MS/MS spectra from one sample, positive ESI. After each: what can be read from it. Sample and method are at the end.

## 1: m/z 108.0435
	mass: 50.0134; int: 73
	mass: 51.0210; int: 31
	mass: 52.0178; int: 60; id: C3H2N+ loss of C3H4O
	mass: 53.0206; int: 11
	mass: 53.0371; int: 10; id: C4H5+ loss of C2HNO
	mass: 53.9371; int: 18
	mass: 53.9964; int: 100; id: C2NO+ loss of C4H6
	mass: 54.0310; int: 20
	mass: 54.9916; int: 6
	mass: 55.9338; int: 62
	mass: 63.0076; int: 10
	mass: 63.0200; int: 64
	mass: 66.0307; int: 21
	mass: 67.0413; int: 32
	mass: 68.0111; int: 16
	mass: 75.0084; int: 31
	mass: 78.0324; int: 5; id: C5H4N+ loss of CH2O
	mass: 80.0476; int: 50; id: C5H6N+ loss of CO
Ion C6H6NO+, likely [M+H]+ of C6H5NO; structure open. A better scan would help confirm this. Confidence 0.88. RT 26 s.

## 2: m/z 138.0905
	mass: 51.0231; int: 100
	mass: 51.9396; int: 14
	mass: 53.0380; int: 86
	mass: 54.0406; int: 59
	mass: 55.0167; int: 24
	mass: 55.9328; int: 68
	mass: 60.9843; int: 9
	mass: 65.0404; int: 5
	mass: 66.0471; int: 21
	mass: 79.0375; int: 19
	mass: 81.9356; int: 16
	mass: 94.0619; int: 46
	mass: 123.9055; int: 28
Tentative composition C8H12NO+. Some main peaks are unassigned, so the spectrum may be mixed. RT 41 s.

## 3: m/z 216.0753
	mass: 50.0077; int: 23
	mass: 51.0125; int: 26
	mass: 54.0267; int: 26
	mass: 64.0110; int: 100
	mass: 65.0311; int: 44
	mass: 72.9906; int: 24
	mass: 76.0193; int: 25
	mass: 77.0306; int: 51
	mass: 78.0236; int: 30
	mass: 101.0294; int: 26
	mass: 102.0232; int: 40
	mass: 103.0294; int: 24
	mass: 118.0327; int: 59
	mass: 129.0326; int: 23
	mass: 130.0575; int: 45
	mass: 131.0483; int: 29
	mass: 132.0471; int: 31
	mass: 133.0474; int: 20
Tentative composition C11H10N3O2+. A better scan would help confirm this. Some main peaks are unassigned, so the spectrum may be mixed. RT 43 s.

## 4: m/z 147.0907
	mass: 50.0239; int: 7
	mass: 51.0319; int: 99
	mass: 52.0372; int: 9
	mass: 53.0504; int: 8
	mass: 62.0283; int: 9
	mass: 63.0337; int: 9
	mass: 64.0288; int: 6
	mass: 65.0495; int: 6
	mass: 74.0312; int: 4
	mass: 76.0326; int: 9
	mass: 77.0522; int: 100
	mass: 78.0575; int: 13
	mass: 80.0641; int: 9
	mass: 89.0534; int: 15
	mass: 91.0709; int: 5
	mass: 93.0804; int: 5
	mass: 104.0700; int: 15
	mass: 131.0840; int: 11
Tentative composition C9H11N2+. A better scan would help confirm this. Some main peaks are unassigned, so the spectrum may be mixed. RT 58 s.

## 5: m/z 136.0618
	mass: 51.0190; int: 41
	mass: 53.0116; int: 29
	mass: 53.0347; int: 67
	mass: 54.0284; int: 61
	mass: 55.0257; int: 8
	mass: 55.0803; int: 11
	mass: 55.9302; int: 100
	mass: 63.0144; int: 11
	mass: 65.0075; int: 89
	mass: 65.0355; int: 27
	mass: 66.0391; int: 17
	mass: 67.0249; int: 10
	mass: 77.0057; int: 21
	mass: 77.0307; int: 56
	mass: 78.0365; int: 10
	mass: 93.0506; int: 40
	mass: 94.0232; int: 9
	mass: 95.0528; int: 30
The ion is C5H6N5+. A better scan would help confirm this. Some main peaks are unassigned, so the spectrum may be mixed. RT 36 s.

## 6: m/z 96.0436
	mass: 50.0142; int: 71
	mass: 51.0227; int: 54; id: C4H3+ loss of CH3NO
	mass: 52.0192; int: 14
	mass: 53.9956; int: 17; id: C2NO+ loss of C3H6
	mass: 55.9342; int: 100
	mass: 56.9365; int: 11
	mass: 70.9381; int: 12
Tentative composition C5H6NO+. Confidence 0.65. RT 30 s.
Chance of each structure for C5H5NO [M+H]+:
- 3-hydroxypyridine, Oc1cccnc1 (0.28)
- other (0.72)

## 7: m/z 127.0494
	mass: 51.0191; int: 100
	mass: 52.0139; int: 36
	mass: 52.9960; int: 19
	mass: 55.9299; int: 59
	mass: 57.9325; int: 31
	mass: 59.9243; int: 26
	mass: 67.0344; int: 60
Ion C5H7N2O2+, likely [M+H]+ of C5H6N2O2; structure open. Some main peaks are unassigned, so the spectrum may be mixed. RT 38 s.

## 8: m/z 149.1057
	mass: 51.0222; int: 100; id: C4H3+ loss of C5H10N2
	mass: 52.0290; int: 39
	mass: 53.0394; int: 43; id: C4H5+ loss of C5H8N2
	mass: 54.0319; int: 71
	mass: 54.0438; int: 31
	mass: 55.0402; int: 21
	mass: 61.0066; int: 31
	mass: 65.0386; int: 93; id: C5H5+ loss of C4H8N2
	mass: 66.0442; int: 21
	mass: 68.0468; int: 28
	mass: 78.0318; int: 24
	mass: 80.0488; int: 70; id: C5H6N+ loss of C4H7N
	mass: 89.0369; int: 21; id: C7H5+ loss of C2H8N2
	mass: 92.0491; int: 22; id: C6H6N+ loss of C3H7N
	mass: 93.0565; int: 36
	mass: 104.0453; int: 20
	mass: 106.0664; int: 38; id: C7H8N+ loss of C2H5N
	mass: 119.0542; int: 22
Tentative composition C9H13N2+. Confidence 0.57. RT 49 s.

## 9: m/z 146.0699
	mass: 50.0132; int: 15
	mass: 51.0216; int: 37; id: C4H3+ loss of C4H5N3
	mass: 52.0167; int: 65; id: C3H2N+ loss of C5H6N2
	mass: 53.0124; int: 26; id: C2HN2+ loss of C6H7N
	mass: 55.0273; int: 18; id: C2H3N2+ loss of C6H5N
	mass: 55.0398; int: 22
	mass: 55.9336; int: 14
	mass: 60.0448; int: 9
	mass: 62.0116; int: 10
	mass: 63.0074; int: 9
	mass: 64.0181; int: 100; id: C4H2N+ loss of C4H6N2
	mass: 65.0133; int: 37; id: C3HN2+ loss of C5H7N
	mass: 65.0370; int: 42; id: C5H5+ loss of C3H3N3
	mass: 66.0204; int: 15
	mass: 67.0239; int: 15
	mass: 74.0171; int: 12
	mass: 89.0369; int: 13; id: C7H5+ loss of CH3N3
	mass: 106.0492; int: 7
Tentative composition C8H8N3+. Confidence 0.61. RT 32 s.
Chance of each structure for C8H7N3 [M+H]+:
- 1-phenyl-1H-1,2,4-triazole, c1ccc(-n2cncn2)cc1 (0.11)
- 4-ethylidenebenzotriazole, CC=c1cccc2c1=NN=N2 (0.04)
- 6-Quinoxalinamine, Nc1ccc2nccnc2c1 (0.03)
- other (0.82)

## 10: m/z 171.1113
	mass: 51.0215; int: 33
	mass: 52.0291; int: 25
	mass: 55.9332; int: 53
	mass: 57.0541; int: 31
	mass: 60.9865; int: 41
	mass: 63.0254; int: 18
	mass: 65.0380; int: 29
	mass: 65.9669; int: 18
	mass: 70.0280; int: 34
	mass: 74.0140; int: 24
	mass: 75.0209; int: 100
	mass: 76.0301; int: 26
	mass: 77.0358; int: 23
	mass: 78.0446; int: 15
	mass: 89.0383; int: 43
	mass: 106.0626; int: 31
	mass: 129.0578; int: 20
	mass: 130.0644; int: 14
Tentative composition C8H15N2O2+. A better scan would help confirm this. Some main peaks are unassigned, so the spectrum may be mixed. RT 51 s.

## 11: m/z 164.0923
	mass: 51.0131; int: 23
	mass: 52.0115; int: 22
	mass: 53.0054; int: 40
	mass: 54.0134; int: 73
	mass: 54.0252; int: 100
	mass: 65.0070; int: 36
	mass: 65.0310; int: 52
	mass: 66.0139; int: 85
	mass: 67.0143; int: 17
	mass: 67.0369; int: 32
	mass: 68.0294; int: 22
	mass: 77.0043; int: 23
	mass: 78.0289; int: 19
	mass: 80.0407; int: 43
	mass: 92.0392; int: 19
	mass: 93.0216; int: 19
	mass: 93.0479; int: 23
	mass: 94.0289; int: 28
Tentative composition C7H10N5+. A better scan would help confirm this. Some main peaks are unassigned, so the spectrum may be mixed. RT 43 s.

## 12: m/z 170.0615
	mass: 51.0219; int: 35; id: C4H3+
	mass: 53.0394; int: 15; id: C4H5+
	mass: 54.0331; int: 74; id: C3H4N+
	mass: 55.0395; int: 7
	mass: 57.9871; int: 32
	mass: 58.9920; int: 8
	mass: 63.0215; int: 31; id: C5H3+
	mass: 65.0373; int: 10; id: C5H5+
	mass: 69.9867; int: 21
	mass: 70.9939; int: 100; id: C3H3S+ loss of C5H9NO
	mass: 72.9883; int: 21
	mass: 77.0373; int: 25; id: C6H5+ loss of C2H7NOS
	mass: 82.9392; int: 6
	mass: 86.0148; int: 14
	mass: 91.9063; int: 8
	mass: 103.0288; int: 8
	mass: 126.8933; int: 8
	mass: 127.0198; int: 5; id: C6H7OS+ loss of C2H5N
Ion C8H12NOS+, likely [M+H]+ of C8H11NOS; structure open. Confidence 0.72. RT 47 s.

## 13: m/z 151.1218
	mass: 50.0145; int: 8
	mass: 51.0236; int: 100; id: C4H3+
	mass: 52.0189; int: 11; id: C3H2N+ loss of C6H13N
	mass: 52.0289; int: 19
	mass: 54.0326; int: 88; id: C3H4N+ loss of C6H11N
	mass: 65.0380; int: 96; id: C5H5+ loss of C4H10N2
	mass: 66.0342; int: 13; id: C4H4N+ loss of C5H11N
	mass: 67.0392; int: 24
	mass: 68.0385; int: 7
	mass: 68.0586; int: 34
	mass: 72.9315; int: 34
	mass: 75.0217; int: 32
	mass: 80.0483; int: 29; id: C5H6N+ loss of C4H9N
	mass: 81.0430; int: 38; id: C4H5N2+ loss of C5H10
	mass: 93.0417; int: 15
	mass: 97.0142; int: 17
	mass: 110.0077; int: 32
	mass: 118.0489; int: 29
Ion C9H15N2+, likely [M+H]+ of C9H14N2; structure open. Confidence 0.70. RT 51 s.
Chance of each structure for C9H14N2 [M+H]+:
- 6-propan-2-yl-5,6-dihydro-4H-pyrrolo[1,2-b]pyrazole, CC(C)C1CCc2ccnn21 (0.16)
- 6,7-dimethyl-4,5,6,7-tetrahydropyrazolo[1,5-a]pyridine, CC1CCc2ccnn2C1C (0.06)
- 2-(methyliminomethyl)hepta-2,4,6-trien-1-amine, C=CC=CC=C(C=NC)CN (0.04)
- other (0.74)

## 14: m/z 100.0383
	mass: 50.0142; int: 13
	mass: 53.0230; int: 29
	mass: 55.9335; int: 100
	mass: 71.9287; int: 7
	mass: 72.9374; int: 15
The ion is C4H6NO2+. A better scan would help confirm this. Some main peaks are unassigned, so the spectrum may be mixed. RT 44 s.

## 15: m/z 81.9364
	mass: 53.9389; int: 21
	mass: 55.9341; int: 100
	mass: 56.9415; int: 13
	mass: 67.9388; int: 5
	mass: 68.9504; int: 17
Reads as inorganic or metal-containing ion. Confidence 0.80. RT 12 s.

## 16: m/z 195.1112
	mass: 51.0222; int: 14; id: C4H3+
	mass: 52.0170; int: 9; id: C3H2N+
	mass: 53.0262; int: 10
	mass: 53.0395; int: 31; id: C4H5+
	mass: 54.0337; int: 17; id: C3H4N+
	mass: 55.9315; int: 20
	mass: 56.0500; int: 12; id: C3H6N+
	mass: 57.9846; int: 18
	mass: 68.0482; int: 35; id: C4H6N+
	mass: 69.0556; int: 14
	mass: 70.0641; int: 100; id: C4H8N+
	mass: 74.0145; int: 9
	mass: 75.0063; int: 12
	mass: 76.0305; int: 15
	mass: 81.0546; int: 22
	mass: 101.0350; int: 12; id: C3H5N2O2+ loss of C7H10
	mass: 139.0501; int: 15; id: C6H7N2O2+ loss of C4H8
	mass: 150.0484; int: 17
[M+H]+ of C10H14N2O2; a weak lead is O=C1C2CCCN2C(=O)C2CCCN12 or something close to it. A better scan would help confirm this. Confidence 0.57. RT 55 s.
Chance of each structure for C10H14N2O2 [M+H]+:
- O=C1C2CCCN2C(=O)C2CCCN12 (0.57)
- C=CCC1NC(=O)C2CCCN2C1=O (0.04)
- other (0.39)

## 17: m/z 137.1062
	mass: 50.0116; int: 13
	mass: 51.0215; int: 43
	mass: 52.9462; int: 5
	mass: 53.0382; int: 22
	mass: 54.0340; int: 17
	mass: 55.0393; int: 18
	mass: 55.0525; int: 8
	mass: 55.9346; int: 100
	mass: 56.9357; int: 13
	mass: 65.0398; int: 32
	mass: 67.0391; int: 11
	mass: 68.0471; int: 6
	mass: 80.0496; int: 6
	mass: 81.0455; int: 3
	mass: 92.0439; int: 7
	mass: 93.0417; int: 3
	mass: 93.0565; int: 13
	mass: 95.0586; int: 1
The ion is C8H13N2+. A better scan would help confirm this. Some main peaks are unassigned, so the spectrum may be mixed. RT 44 s.

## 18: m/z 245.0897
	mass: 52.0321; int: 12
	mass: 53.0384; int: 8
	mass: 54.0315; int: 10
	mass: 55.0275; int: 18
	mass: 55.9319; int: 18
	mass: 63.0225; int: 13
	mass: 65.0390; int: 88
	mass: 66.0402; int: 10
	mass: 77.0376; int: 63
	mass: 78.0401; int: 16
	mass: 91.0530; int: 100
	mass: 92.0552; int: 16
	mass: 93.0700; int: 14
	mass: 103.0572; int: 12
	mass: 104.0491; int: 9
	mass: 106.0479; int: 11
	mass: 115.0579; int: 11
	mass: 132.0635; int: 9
Low-mass fragments fit 106.0479 C3H8NO3+, 93.0700 C7H9+, 65.0390 C5H5+, 55.0275 C2H3N2+. Candidate ion formulas, none certain: C13H13N2O3+ 0.26. RT 56 s.

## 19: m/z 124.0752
	mass: 50.0124; int: 17
	mass: 51.0216; int: 56; id: C4H3+ loss of C3H7NO
	mass: 51.9400; int: 20
	mass: 53.0398; int: 41; id: C4H5+ loss of C3H5NO
	mass: 54.0391; int: 26
	mass: 55.9330; int: 15
	mass: 62.0147; int: 12
	mass: 63.0208; int: 12
	mass: 66.0455; int: 3
	mass: 68.9806; int: 21
	mass: 78.0313; int: 20
	mass: 79.0406; int: 16
	mass: 80.0484; int: 100; id: C5H6N+ loss of C2H4O
	mass: 83.9365; int: 11
	mass: 94.0627; int: 17
Ion C7H10NO+, likely [M+H]+ of C7H9NO; structure open. Confidence 0.88. RT 40 s.
Chance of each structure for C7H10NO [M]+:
- 2-pyridin-1-ium-1-ylethanol, OCC[n+]1ccccc1 (0.17)
- other (0.83)

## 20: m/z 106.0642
	mass: 50.0142; int: 100
	mass: 51.0229; int: 57; id: C4H3+ loss of C3H5N
	mass: 52.0279; int: 10
	mass: 53.0193; int: 8
	mass: 53.9371; int: 9
	mass: 55.9334; int: 5
	mass: 62.0132; int: 8
	mass: 74.0138; int: 6
Tentative composition C7H8N+. Confidence 0.85. RT 52 s.

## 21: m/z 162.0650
	mass: 51.0201; int: 11
	mass: 52.0173; int: 100; id: C3H2N+
	mass: 54.0190; int: 12
	mass: 60.9560; int: 11
	mass: 64.0166; int: 47; id: C4H2N+ loss of C4H6N2O
	mass: 65.0155; int: 10
	mass: 66.0194; int: 29
	mass: 66.0353; int: 27
	mass: 67.0285; int: 12; id: C3H3N2+ loss of C5H5NO
	mass: 69.0464; int: 7
	mass: 76.0178; int: 17
	mass: 77.0381; int: 16; id: C6H5+ loss of C2H3N3O
	mass: 78.0429; int: 7
	mass: 79.0378; int: 6
	mass: 80.0459; int: 10
	mass: 90.0383; int: 8
	mass: 91.0513; int: 10
	mass: 93.0417; int: 8
Tentative composition C8H8N3O+. Confidence 0.58. RT 54 s.

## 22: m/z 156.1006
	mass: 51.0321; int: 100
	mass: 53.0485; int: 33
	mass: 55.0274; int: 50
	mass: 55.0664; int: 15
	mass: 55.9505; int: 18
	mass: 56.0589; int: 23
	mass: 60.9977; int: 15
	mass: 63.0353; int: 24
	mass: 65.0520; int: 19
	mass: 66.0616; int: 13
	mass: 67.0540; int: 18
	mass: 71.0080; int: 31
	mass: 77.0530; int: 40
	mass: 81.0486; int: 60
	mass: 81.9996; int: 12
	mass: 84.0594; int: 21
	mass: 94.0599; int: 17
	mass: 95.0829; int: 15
Tentative composition C8H14NO2+. A better scan would help confirm this. Some main peaks are unassigned, so the spectrum may be mixed. RT 57 s.

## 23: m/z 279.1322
	mass: 56.0210; int: 7
	mass: 57.0427; int: 13
	mass: 61.0402; int: 8
	mass: 65.0493; int: 12
	mass: 77.0525; int: 38
	mass: 79.0675; int: 11
	mass: 91.0714; int: 13
	mass: 93.0863; int: 9
	mass: 103.0735; int: 12; id: C5H11O2+
	mass: 104.0677; int: 13
	mass: 105.0755; int: 8
	mass: 117.0767; int: 7
	mass: 120.1016; int: 19; id: C5H14NO2+
	mass: 131.0852; int: 100; id: C10H11+
	mass: 132.0917; int: 87
	mass: 133.0924; int: 10
	mass: 145.1011; int: 23; id: C11H13+
	mass: 147.1182; int: 67
[M+H]+ of C14H18N2O4, probably alpha-ribazole, Cc1cc2ncn(C3OC(CO)C(O)C3O)c2cc1C. Class: Nucleoside and nucleotide analogues. A better scan would help confirm this. Confidence 0.72. RT 58 s.
Chance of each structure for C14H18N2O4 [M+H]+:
- alpha-ribazole, Cc1cc2ncn(C3OC(CO)C(O)C3O)c2cc1C (0.72)
- 2-(5,6-dimethylbenzimidazol-1-yl)oxane-3,4,5-triol, Cc1cc2ncn(C3OCC(O)C(O)C3O)c2cc1C (0.04)
- other (0.24)

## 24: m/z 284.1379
	mass: 56.0488; int: 6; id: C3H6N+
	mass: 65.0373; int: 29; id: C5H5+
	mass: 67.0414; int: 17
	mass: 68.0482; int: 33; id: C4H6N+
	mass: 77.0386; int: 29; id: C6H5+
	mass: 80.0462; int: 9
	mass: 82.0512; int: 6
	mass: 82.0667; int: 8
	mass: 91.0532; int: 100; id: C7H7+
	mass: 93.0694; int: 12; id: C7H9+
	mass: 103.0545; int: 11; id: C8H7+
	mass: 104.0469; int: 11
	mass: 105.0543; int: 8
	mass: 109.0737; int: 32
	mass: 118.0644; int: 27; id: C8H8N+
	mass: 120.0784; int: 14
	mass: 130.0692; int: 11
	mass: 133.0514; int: 18
Ion C16H18N3O2+, likely [M+H]+ of C16H17N3O2; structure open. Confidence 0.78. RT 49 s.

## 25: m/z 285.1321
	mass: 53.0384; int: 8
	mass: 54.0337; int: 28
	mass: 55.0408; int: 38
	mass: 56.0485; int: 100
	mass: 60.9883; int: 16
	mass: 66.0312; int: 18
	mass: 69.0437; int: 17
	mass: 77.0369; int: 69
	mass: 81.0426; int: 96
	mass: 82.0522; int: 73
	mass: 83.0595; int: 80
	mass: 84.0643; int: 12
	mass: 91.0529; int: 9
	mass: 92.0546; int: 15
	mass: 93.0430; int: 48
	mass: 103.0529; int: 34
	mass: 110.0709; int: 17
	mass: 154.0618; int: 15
Neutral losses: C8H13NO5 to 82.0522. Low-mass fragments fit 69.0437 C3H5N2+, 56.0485 C3H6N+, 54.0337 C3H4N+. RT 43 s.

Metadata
Organism: Antarctic bacteria
Mass spectrometer: Agilent QTOF
Medium: M2
Data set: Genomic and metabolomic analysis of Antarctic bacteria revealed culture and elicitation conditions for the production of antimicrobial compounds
